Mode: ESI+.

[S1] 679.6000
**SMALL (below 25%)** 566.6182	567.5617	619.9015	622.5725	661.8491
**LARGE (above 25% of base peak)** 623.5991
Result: Reads as inorganic or metal-containing ion. (p = 0.65). RT 62.2 min.

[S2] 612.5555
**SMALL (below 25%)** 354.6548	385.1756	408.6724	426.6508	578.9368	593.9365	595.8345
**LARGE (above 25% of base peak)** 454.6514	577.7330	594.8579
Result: Best ion formula, uncertain: C37H74NO5+. Some main peaks are unassigned, so the spectrum may be mixed. RT 62.2 min.

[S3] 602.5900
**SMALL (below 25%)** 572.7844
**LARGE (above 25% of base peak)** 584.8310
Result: Reads as inorganic or metal-containing ion. (p = 0.65). RT 62.2 min.

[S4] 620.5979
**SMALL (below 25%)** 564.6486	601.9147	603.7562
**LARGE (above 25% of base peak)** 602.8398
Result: Reads as inorganic or metal-containing ion. (p = 0.65). RT 62.2 min.

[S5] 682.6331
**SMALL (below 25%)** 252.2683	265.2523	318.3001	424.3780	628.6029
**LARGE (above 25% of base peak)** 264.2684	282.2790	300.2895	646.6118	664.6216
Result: Neutral losses: H2O to 664.6216, 2 H2O to 646.6118. A weak lead: Cer 42:1;O4, C42H83NO5, [M+H]+. (p = 0.55). RT 62.3 min.

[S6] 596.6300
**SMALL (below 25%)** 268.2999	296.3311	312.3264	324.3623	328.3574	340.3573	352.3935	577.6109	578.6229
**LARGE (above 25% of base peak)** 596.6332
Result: Ion C39H82NO2+, likely [M+H]+ of C39H81NO2; structure open. (p = 0.81). RT 62.3 min.

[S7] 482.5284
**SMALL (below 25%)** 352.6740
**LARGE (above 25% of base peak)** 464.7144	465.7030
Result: Composition C32H68NO+; not identified further. A better scan would help confirm this. RT 62.3 min.

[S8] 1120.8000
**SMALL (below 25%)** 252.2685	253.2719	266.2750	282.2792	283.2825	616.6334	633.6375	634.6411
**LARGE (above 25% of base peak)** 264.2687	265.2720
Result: Tentatively CCCCCCCCCCCCCC=CC(O)C(COC1OC(CO)C(OC2OC(CO)C(OC3OC(CO)C(O)C(O)C3O)C(O)C2O)C(O)C1O)NC(=O)CCCCCCCCCCCCCCCCCCCCCCC or a related isomer (C60H113NO18, [M+H-H2O]+). The selected precursor is its M+2 isotope peak. (p = 0.50). RT 62.3 min.

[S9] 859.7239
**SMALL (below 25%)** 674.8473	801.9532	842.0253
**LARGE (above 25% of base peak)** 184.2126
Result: Best ion formula, uncertain: C49H100N2O7P+. A better scan would help confirm this. Some main peaks are unassigned, so the spectrum may be mixed. RT 62.4 min.

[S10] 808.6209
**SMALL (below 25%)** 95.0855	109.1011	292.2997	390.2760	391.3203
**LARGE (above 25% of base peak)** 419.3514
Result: Best ion formula, uncertain: C47H87NO7P+. (p = 0.83). RT 62.4 min.

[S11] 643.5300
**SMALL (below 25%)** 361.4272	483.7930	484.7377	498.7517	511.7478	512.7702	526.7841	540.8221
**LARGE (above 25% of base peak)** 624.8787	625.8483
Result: Reads as inorganic or metal-containing ion. (p = 0.65). RT 62.4 min.

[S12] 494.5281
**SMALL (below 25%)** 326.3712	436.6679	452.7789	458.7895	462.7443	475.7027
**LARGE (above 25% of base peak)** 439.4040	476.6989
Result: Reads as inorganic or metal-containing ion. (p = 0.65). RT 62.4 min.

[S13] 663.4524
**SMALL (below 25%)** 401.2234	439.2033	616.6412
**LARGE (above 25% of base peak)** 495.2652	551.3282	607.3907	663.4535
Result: Neutral losses: C4H8 to 607.3907. Likely Tris(2,4-di-tert-butylphenyl)phosphate, CC(C)(C)c1ccc(OP(=O)(Oc2ccc(C(C)(C)C)cc2C(C)(C)C)Oc2ccc(C(C)(C)C)cc2C(C)(C)C)c(C(C)(C)C)c1 (C42H63O4P, [M+H]+). (p = 0.80). RT 62.4 min.
Chance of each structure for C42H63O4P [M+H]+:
  Tris(2,4-di-tert-butylphenyl)phosphate, CC(C)(C)c1ccc(OP(=O)(Oc2ccc(C(C)(C)C)cc2C(C)(C)C)Oc2ccc(C(C)(C)C)cc2C(C)(C)C)c(C(C)(C)C)c1 (0.80)
  tris(3,5-ditert-butylphenyl) phosphate, CC(C)(C)c1cc(OP(=O)(Oc2cc(C(C)(C)C)cc(C(C)(C)C)c2)Oc2cc(C(C)(C)C)cc(C(C)(C)C)c2)cc(C(C)(C)C)c1 (0.04)
  none of these (0.16)

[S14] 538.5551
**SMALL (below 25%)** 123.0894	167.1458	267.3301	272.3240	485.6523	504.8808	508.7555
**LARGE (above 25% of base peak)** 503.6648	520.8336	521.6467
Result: Composition C35H72NO2+; not identified further. A better scan would help confirm this. Some main peaks are unassigned, so the spectrum may be mixed. RT 62.5 min.

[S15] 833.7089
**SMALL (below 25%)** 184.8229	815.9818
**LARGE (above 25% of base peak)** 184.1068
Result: Best ion formula, uncertain: C47H98N2O7P+. A better scan would help confirm this. Some main peaks are unassigned, so the spectrum may be mixed. RT 62.5 min.

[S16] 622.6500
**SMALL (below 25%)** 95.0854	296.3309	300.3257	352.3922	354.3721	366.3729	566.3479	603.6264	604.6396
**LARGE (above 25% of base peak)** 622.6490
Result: Reads as inorganic or metal-containing ion. A better scan would help confirm this. (p = 0.78). RT 62.6 min.

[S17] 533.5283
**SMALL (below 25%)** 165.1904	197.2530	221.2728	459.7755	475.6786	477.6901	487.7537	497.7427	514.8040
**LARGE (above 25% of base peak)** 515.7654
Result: Composition C36H69O2+; not identified further. A better scan would help confirm this. Some main peaks are unassigned, so the spectrum may be mixed. RT 62.6 min.

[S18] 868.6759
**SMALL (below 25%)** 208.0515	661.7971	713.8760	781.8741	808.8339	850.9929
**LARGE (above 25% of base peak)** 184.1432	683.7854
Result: Best ion formula, uncertain: C50H95NO8P+. A better scan would help confirm this. Some main peaks are unassigned, so the spectrum may be mixed. RT 62.6 min.

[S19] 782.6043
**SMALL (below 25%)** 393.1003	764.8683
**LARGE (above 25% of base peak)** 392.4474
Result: Best ion formula, uncertain: C45H85NO7P+. A better scan would help confirm this. Some main peaks are unassigned, so the spectrum may be mixed. RT 62.7 min.

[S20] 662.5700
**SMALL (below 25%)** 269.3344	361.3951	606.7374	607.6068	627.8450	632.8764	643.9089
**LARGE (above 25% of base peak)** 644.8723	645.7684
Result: Reads as inorganic or metal-containing ion. (p = 0.65). RT 62.7 min.

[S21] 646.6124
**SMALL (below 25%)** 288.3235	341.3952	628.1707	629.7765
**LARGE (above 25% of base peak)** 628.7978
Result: Reads as inorganic or metal-containing ion. (p = 0.65). RT 62.7 min.

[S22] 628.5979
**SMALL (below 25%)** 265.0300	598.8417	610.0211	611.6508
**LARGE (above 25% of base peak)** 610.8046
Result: Reads as inorganic or metal-containing ion. A better scan would help confirm this. (p = 0.78). RT 62.7 min.

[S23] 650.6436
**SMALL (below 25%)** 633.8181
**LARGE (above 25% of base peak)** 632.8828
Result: Best ion formula, uncertain: C42H84NO3+. Some main peaks are unassigned, so the spectrum may be mixed. RT 62.7 min.

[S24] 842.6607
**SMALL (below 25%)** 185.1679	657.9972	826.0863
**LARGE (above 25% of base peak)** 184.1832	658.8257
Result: Best ion formula, uncertain: C48H93NO8P+. A better scan would help confirm this. (p = 0.72). RT 62.8 min.

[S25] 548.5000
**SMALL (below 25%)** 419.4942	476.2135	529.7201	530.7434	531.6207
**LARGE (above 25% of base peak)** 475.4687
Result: Reads as inorganic or metal-containing ion. (p = 0.80). RT 62.8 min.

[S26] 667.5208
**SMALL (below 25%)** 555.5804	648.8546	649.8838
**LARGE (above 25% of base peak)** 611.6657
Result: Reads as inorganic or metal-containing ion. (p = 0.65). RT 62.8 min.

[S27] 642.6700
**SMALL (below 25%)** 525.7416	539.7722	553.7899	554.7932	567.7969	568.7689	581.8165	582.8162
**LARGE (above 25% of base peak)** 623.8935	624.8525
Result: Reads as inorganic or metal-containing ion. (p = 0.65). RT 62.9 min.

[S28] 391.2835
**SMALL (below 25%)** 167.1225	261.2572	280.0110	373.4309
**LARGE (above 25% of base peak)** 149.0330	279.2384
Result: Best ion formula, uncertain: C24H39O4+. A better scan would help confirm this. Some main peaks are unassigned, so the spectrum may be mixed. RT 62.9 min.

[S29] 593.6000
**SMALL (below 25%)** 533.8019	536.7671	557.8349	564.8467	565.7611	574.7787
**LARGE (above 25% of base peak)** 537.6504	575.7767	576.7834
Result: Reads as inorganic or metal-containing ion. (p = 0.65). RT 62.9 min.

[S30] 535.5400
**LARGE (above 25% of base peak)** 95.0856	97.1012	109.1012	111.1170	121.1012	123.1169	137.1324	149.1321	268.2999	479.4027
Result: Fragments with one fitting formula: 123.1169 C9H15+, 111.1170 C8H15+, 109.1012 C8H13+, 97.1012 C7H13+, 95.0856 C7H11+. No confident formula. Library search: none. RT 63.0 min.

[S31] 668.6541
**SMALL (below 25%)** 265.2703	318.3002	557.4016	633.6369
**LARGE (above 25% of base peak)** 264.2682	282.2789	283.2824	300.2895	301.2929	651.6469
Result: Composition C42H86NO4+; not identified further. RT 63.0 min.

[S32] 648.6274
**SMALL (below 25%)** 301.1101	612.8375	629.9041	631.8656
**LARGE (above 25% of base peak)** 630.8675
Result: Composition C42H82NO3+; not identified further. A better scan would help confirm this. RT 63.2 min.

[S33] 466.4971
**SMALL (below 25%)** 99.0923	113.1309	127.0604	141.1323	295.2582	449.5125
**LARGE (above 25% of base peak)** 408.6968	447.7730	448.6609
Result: Best ion formula, uncertain: C31H64NO+. A better scan would help confirm this. RT 63.2 min.

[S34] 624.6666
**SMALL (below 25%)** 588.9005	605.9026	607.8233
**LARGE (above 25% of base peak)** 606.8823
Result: Reads as inorganic or metal-containing ion. (p = 0.65). RT 63.2 min.

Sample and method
Organism or sample type: Homo sapiens
Instrument: LTQ Orbitrap Velos
Material: primary human airway epithelial cells
Time: 36 h
Method: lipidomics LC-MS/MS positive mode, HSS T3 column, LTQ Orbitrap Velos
Treatment: mock infection
Study: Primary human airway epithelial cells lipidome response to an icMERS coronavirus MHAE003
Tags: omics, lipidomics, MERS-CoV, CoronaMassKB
